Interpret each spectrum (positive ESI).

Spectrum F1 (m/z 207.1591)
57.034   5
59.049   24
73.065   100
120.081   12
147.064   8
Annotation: Ranked ion formulas (unconfirmed): C10H23O4+, score 0.85. Top candidate: [M+H]+ of C10H22O4. Under C10H23O4+: peaks explained: 73.065 C4H9O+, 59.049 C3H7O+, 57.034 C3H5O+. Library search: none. Elutes at 4.6 min.

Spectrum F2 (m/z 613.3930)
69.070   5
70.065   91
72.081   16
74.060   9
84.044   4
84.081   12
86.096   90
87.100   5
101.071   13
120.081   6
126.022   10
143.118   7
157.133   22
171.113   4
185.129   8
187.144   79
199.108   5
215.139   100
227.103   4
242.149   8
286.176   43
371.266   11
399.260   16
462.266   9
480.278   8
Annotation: Tentatively CCC(C)C(NC(=O)C(N)C(C)O)C(=O)NC(CC(C)C)C(=O)NC(C)C(=O)N1CCCC1C(=O)NC(C(=O)O)C(C)C or a related isomer (C29H52N6O8, [M+H]+). This scan alone may not settle the call. Elutes at 4.6 min.
Assigned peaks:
- m/z 69.070 C5H9+
- m/z 70.065 C4H8N+
- m/z 72.081 C4H10N+
- m/z 74.060 C3H8NO+
- m/z 84.044 C4H6NO+
- m/z 84.081 C5H10N+
- m/z 86.096 C5H12N+
- m/z 101.071 C4H9N2O+
- m/z 120.081 C8H10N+
- m/z 143.118 C7H15N2O+
- m/z 157.133 C8H17N2O+
- m/z 171.113 C8H15N2O2+
- m/z 185.129 C9H17N2O2+
- m/z 187.144 C9H19N2O2+
- m/z 199.108 C9H15N2O3+
- m/z 215.139 C10H19N2O3+
- m/z 227.103 C10H15N2O4+
- m/z 242.149 C11H20N3O3+
- m/z 286.176 C13H24N3O4+
- m/z 371.266 C18H35N4O4+
- m/z 399.260 C19H35N4O5+

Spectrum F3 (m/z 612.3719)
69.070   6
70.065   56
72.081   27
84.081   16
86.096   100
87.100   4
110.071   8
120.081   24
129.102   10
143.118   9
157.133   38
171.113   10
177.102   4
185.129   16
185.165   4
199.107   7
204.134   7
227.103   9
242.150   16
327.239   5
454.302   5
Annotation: Likely formula C28H49N7O8 ([M+H]+, ion C28H50N7O8+). This scan alone may not settle the call. Elutes at 4.6 min.
Assigned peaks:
- m/z 69.070 C5H9+
- m/z 70.065 C4H8N+
- m/z 72.081 C4H10N+
- m/z 84.081 C5H10N+
- m/z 86.096 C5H12N+
- m/z 110.071 C5H8N3+
- m/z 120.081 C8H10N+
- m/z 129.102 C6H13N2O+
- m/z 143.118 C7H15N2O+
- m/z 157.133 C8H17N2O+
- m/z 171.113 C8H15N2O2+
- m/z 177.102 C10H13N2O+
- m/z 185.129 C9H17N2O2+
- m/z 185.165 C10H21N2O+
- m/z 199.107 C9H15N2O3+
- m/z 204.134 C8H18N3O3+
- m/z 227.103 C10H15N2O4+
- m/z 242.150 C11H20N3O3+
- m/z 327.239 C16H31N4O3+
- m/z 454.302 C22H40N5O5+

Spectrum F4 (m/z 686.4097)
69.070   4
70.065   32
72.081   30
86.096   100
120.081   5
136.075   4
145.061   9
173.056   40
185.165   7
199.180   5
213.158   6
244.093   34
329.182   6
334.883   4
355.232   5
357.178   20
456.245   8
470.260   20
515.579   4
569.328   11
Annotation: Likely formula C31H55N7O10 ([M+H]+, ion C31H56N7O10+). Elutes at 4.6 min.
Assigned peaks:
- m/z 69.070 C5H9+
- m/z 70.065 C4H8N+
- m/z 72.081 C4H10N+
- m/z 86.096 C5H12N+
- m/z 120.081 C8H10N+
- m/z 136.075 C8H10NO+
- m/z 145.061 C5H9N2O3+
- m/z 173.056 C6H9N2O4+
- m/z 185.165 C10H21N2O+
- m/z 199.180 C11H23N2O+
- m/z 244.093 C9H14N3O5+
- m/z 355.232 C16H35O8+
- m/z 357.178 C15H25N4O6+
- m/z 456.245 C20H34N5O7+
- m/z 470.260 C21H36N5O7+
- m/z 569.328 C26H45N6O8+

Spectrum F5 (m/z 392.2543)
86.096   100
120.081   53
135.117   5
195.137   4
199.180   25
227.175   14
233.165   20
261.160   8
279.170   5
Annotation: Tentatively Leu-Leu-Phe, CC(C)CC(N)C(=O)NC(CC(C)C)C(=O)NC(Cc1ccccc1)C(=O)O or a related isomer (C21H33N3O4, [M+H]+). Class: Polypeptides. Elutes at 4.6 min.
Candidates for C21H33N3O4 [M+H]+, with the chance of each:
- Leu-Leu-Phe, CC(C)CC(N)C(=O)NC(CC(C)C)C(=O)NC(Cc1ccccc1)C(=O)O, p=0.21
- Ile-Leu-Phe, CCC(C)C(N)C(=O)NC(CC(C)C)C(=O)NC(Cc1ccccc1)C(=O)O, p=0.05
- Leu-Ile-Phe, CCC(C)C(NC(=O)C(N)CC(C)C)C(=O)NC(Cc1ccccc1)C(=O)O, p=0.05
- Ile-Ile-Phe, CCC(C)C(N)C(=O)NC(C(=O)NC(Cc1ccccc1)C(=O)O)C(C)CC, p=0.04
- something else, p=0.65
Assigned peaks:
- m/z 86.096 C5H12N+
- m/z 120.081 C8H10N+
- m/z 135.117 C10H15+
- m/z 195.137 C12H19O2+
- m/z 199.180 C11H23N2O+
- m/z 227.175 C12H23N2O2+
- m/z 233.165 C14H21N2O+
- m/z 261.160 C15H21N2O2+
- m/z 279.170 C15H23N2O3+

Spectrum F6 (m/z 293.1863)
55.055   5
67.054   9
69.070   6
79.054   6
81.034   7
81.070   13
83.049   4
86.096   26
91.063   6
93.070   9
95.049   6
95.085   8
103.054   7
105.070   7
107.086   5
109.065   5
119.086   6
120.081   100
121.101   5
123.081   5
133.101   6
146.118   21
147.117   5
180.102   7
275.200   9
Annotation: Tentatively COC(=O)C(CC(C)C)NC(=O)C(N)Cc1ccccc1 or a related isomer (C16H24N2O3, [M+H]+). Class: Carboxylic acids and derivatives. This scan alone may not settle the call. Elutes at 4.6 min.
Candidates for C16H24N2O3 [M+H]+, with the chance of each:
- COC(=O)C(CC(C)C)NC(=O)C(N)Cc1ccccc1, p=0.37
- COC(=O)C(Cc1ccccc1)NC(=O)C(N)CC(C)C, p=0.06
- something else, p=0.57
Assigned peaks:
- m/z 55.055 C4H7+
- m/z 67.054 C5H7+
- m/z 69.070 C5H9+
- m/z 79.054 C6H7+
- m/z 81.034 C5H5O+
- m/z 81.070 C6H9+
- m/z 83.049 C5H7O+
- m/z 86.096 C5H12N+
- m/z 93.070 C7H9+
- m/z 95.049 C6H7O+
- m/z 95.085 C7H11+
- m/z 103.054 C8H7+
- m/z 105.070 C8H9+
- m/z 107.086 C8H11+
- m/z 109.065 C7H9O+
- m/z 119.086 C9H11+
- m/z 120.081 C8H10N+
- m/z 121.101 C9H13+
- m/z 123.081 C8H11O+
- m/z 133.101 C10H13+
- m/z 146.118 C7H16NO2+
- m/z 147.117 C11H15+
- m/z 180.102 C10H14NO2+

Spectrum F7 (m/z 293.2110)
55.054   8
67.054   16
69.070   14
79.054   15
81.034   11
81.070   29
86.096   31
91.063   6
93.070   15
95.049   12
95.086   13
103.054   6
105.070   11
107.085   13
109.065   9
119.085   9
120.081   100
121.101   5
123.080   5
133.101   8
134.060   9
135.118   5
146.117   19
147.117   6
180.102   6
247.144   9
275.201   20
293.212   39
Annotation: Mass differences fit H2O to 275.201. By mass alone: 147.117 C11H15+, 133.101 C10H13+, 123.080 C8H11O+, 119.085 C9H11+, 109.065 C7H9O+, 107.085 C8H11+, 105.070 C8H9+, 103.054 C8H7+, 95.086 C7H11+, 95.049 C6H7O+, 93.070 C7H9+, 86.096 C5H12N+, 81.070 C6H9+, 81.034 C5H5O+, 79.054 C6H7+, 69.070 C5H9+, 67.054 C5H7+, 55.054 C4H7+. No formula scored well. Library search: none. Elutes at 4.6 min.

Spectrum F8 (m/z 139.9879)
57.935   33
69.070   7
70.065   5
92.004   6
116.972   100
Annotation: Reads as inorganic or metal-containing ion. This scan alone may not settle the call. Elutes at 4.6 min.

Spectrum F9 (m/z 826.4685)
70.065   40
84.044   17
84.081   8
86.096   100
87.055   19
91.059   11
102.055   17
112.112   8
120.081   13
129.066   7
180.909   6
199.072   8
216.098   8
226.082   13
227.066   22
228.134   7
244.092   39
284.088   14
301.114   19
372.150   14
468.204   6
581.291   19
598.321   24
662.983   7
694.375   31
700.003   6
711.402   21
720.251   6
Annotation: Best ion formula, uncertain: C37H64N9O12+. Elutes at 4.7 min.
Assigned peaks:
- m/z 70.065 C4H8N+
- m/z 84.044 C4H6NO+
- m/z 84.081 C5H10N+
- m/z 86.096 C5H12N+
- m/z 87.055 C3H7N2O+
- m/z 102.055 C4H8NO2+
- m/z 112.112 C7H14N+
- m/z 120.081 C8H10N+
- m/z 129.066 C5H9N2O2+
- m/z 199.072 C8H11N2O4+
- m/z 216.098 C8H14N3O4+
- m/z 226.082 C9H12N3O4+
- m/z 227.066 C9H11N2O5+
- m/z 228.134 C10H18N3O3+
- m/z 244.092 C9H14N3O5+
- m/z 468.204 C15H30N7O10+
- m/z 711.402 C32H55N8O10+

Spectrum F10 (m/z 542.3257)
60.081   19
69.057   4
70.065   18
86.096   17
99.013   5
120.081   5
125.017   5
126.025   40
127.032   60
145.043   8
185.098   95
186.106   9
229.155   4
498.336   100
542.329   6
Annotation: Mass differences fit CO2 to 498.336. By mass alone: 86.096 C5H12N+, 70.065 C4H8N+, 60.081 C3H10N+. No formula scored well. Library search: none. Elutes at 4.7 min.

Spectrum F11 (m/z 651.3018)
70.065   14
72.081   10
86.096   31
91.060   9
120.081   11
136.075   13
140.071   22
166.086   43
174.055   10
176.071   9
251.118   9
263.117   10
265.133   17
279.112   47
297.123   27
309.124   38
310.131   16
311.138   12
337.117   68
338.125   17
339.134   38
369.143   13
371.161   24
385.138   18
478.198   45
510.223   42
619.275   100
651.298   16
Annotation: Likely formula C34H42N4O9 ([M+H]+, ion C34H43N4O9+). Class: Tetrapyrroles and derivatives. Elutes at 4.7 min.
Candidates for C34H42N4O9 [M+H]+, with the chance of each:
- COC(=O)C1C(=O)c2c([nH]c(CC3NC(=O)C(C)=C3CCO)c2C)C1c1[nH]c(CC2NC(=O)C(CCO)=C2C)c(C)c1CCC(=O)O (in silico), p=0.06
- COC(=O)C1C(=O)c2c([nH]c(Cc3[nH]c(C=O)c(C)c3CCO)c2C)C1c1[nH]c(CC2NC(=O)C(CO)C2C)c(C)c1CCC(=O)O (in silico), p=0.04
- something else, p=0.90
Assigned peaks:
- m/z 70.065 C4H8N+
- m/z 72.081 C4H10N+
- m/z 86.096 C5H12N+
- m/z 120.081 C8H10N+
- m/z 136.075 C8H10NO+
- m/z 140.071 C7H10NO2+
- m/z 166.086 C9H12NO2+
- m/z 174.055 C10H8NO2+
- m/z 176.071 C10H10NO2+
- m/z 251.118 C16H15N2O+
- m/z 263.117 C17H15N2O+
- m/z 265.133 C17H17N2O+
- m/z 297.123 C17H17N2O3+
- m/z 309.124 C18H17N2O3+
- m/z 310.131 C18H18N2O3+•
- m/z 311.138 C18H19N2O3+
- m/z 337.117 C19H17N2O4+
- m/z 338.125 C19H18N2O4+•
- m/z 339.134 C19H19N2O4+
- m/z 369.143 C20H21N2O5+
- m/z 371.161 C20H23N2O5+
- m/z 385.138 C20H21N2O6+
- m/z 478.198 C26H28N3O6+
- m/z 510.223 C27H32N3O7+
- m/z 619.275 C33H39N4O8+ (loss of CH4O)
- m/z 651.298 C34H43N4O9+ precursor

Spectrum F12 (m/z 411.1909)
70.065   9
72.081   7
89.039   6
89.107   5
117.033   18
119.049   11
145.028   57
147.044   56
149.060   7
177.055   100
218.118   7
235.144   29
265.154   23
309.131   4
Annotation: Likely COc1cc(C=CC(=O)NCCCCNC(=O)C=Cc2ccc(O)cc2)ccc1O (C23H26N2O5, [M+H]+). Class: Cinnamic acids and derivatives. Elutes at 4.7 min.
Candidates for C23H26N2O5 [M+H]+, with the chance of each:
- COc1cc(C=CC(=O)NCCCCNC(=O)C=Cc2ccc(O)cc2)ccc1O, p=0.73
- Coumaroyl feruloylputrescine, COc1cc(C=CC(=O)N(CCCCN)C(=O)C=Cc2ccc(O)cc2)ccc1O, p=0.04
- something else, p=0.23
Assigned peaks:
- m/z 70.065 C4H8N+
- m/z 72.081 C4H10N+
- m/z 89.039 C7H5+
- m/z 89.107 C4H13N2+
- m/z 117.033 C8H5O+
- m/z 119.049 C8H7O+
- m/z 145.028 C9H5O2+
- m/z 147.044 C9H7O2+ coumaroyl acylium
- m/z 149.060 C9H9O2+
- m/z 177.055 C10H9O3+ feruloyl acylium
- m/z 218.118 C13H16NO2+
- m/z 235.144 C13H19N2O2+
- m/z 265.154 C14H21N2O3+

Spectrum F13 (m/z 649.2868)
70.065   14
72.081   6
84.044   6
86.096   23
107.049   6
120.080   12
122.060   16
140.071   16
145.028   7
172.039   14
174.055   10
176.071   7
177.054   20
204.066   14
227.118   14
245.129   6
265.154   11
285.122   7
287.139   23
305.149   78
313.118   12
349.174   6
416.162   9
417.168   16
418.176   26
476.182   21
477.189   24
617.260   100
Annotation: Likely formula C34H40N4O9 ([M+H]+, ion C34H41N4O9+). Elutes at 4.8 min.
Assigned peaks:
- m/z 70.065 C4H8N+
- m/z 72.081 C4H10N+
- m/z 84.044 C4H6NO+
- m/z 86.096 C5H12N+
- m/z 107.049 C7H7O+
- m/z 120.080 C8H10N+
- m/z 122.060 C7H8NO+
- m/z 140.071 C7H10NO2+
- m/z 145.028 C9H5O2+
- m/z 172.039 C10H6NO2+
- m/z 174.055 C10H8NO2+
- m/z 176.071 C10H10NO2+
- m/z 177.054 C10H9O3+
- m/z 204.066 C11H10NO3+
- m/z 227.118 C14H15N2O+
- m/z 245.129 C14H17N2O2+
- m/z 265.154 C14H21N2O3+
- m/z 287.139 C16H19N2O3+
- m/z 305.149 C16H21N2O4+
- m/z 313.118 C17H17N2O4+
- m/z 418.176 C24H24N3O4+
- m/z 476.182 C26H26N3O6+
- m/z 617.260 C33H37N4O8+ (loss of CH4O)

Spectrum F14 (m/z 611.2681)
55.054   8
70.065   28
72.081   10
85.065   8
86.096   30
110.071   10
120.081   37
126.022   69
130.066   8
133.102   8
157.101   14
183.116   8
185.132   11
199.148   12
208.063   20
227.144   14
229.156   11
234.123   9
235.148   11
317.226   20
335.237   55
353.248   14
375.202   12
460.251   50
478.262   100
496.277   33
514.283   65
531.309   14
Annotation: Likely formula C26H43NO10S2 ([M+NH4]+, ion C26H47N2O10S2+). Elutes at 4.8 min.
Candidates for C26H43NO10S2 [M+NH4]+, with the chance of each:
- CC(CCC(=O)NCCS(=O)(=O)O)C1CCC2C3C(=O)CC4CC(OS(=O)(=O)O)CCC4(C)C3CC(O)C12C (in silico), p=0.11
- CC(CCC(=O)NCCS(=O)(=O)O)C1CCC2C3C(O)CC4CC(=O)CCC4(C)C3CC(OS(=O)(=O)O)C12C (in silico), p=0.03
- something else, p=0.86
Assigned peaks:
- m/z 55.054 C4H7+
- m/z 70.065 C4H8N+
- m/z 72.081 C4H10N+
- m/z 85.065 C5H9O+
- m/z 86.096 C5H12N+
- m/z 120.081 C8H10N+
- m/z 126.022 C2H8NO3S+
- m/z 130.066 C9H8N+
- m/z 133.102 C10H13+
- m/z 157.101 C12H13+
- m/z 183.116 C14H15+
- m/z 185.132 C14H17+
- m/z 199.148 C15H19+
- m/z 208.063 C7H14NO4S+
- m/z 227.144 C16H19O+
- m/z 460.251 C23H40O7S+•
- m/z 514.283 C26H44NO7S+ (loss of H3NO3S)
- m/z 531.309 C26H47N2O7S+ (loss of SO3)

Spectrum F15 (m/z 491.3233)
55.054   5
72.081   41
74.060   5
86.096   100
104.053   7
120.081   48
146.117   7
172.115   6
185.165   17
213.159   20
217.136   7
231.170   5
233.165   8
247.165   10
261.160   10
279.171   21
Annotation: Tentatively CC(C)CC(N)C(=O)NC(CC(C)C)C(=O)NC(C(=O)NC(Cc1ccccc1)C(=O)O)C(C)C or a related isomer (C26H42N4O5, [M+H]+). Class: Polypeptides. Elutes at 4.8 min.
Assigned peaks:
- m/z 55.054 C4H7+
- m/z 72.081 C4H10N+
- m/z 74.060 C3H8NO+
- m/z 86.096 C5H12N+
- m/z 120.081 C8H10N+
- m/z 146.117 C7H16NO2+
- m/z 185.165 C10H21N2O+
- m/z 213.159 C11H21N2O2+
- m/z 231.170 C11H23N2O3+
- m/z 233.165 C14H21N2O+
- m/z 247.165 C11H23N2O4+
- m/z 261.160 C15H21N2O2+
- m/z 279.171 C15H23N2O3+

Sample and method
Source: Mus musculus
Mass spectrometer: Q Exactive
Extract: 70% methanol
Material: feces
Genotype: heterozygous Baat knockout
Data set: BAAT knockout mouse metabolome
Repository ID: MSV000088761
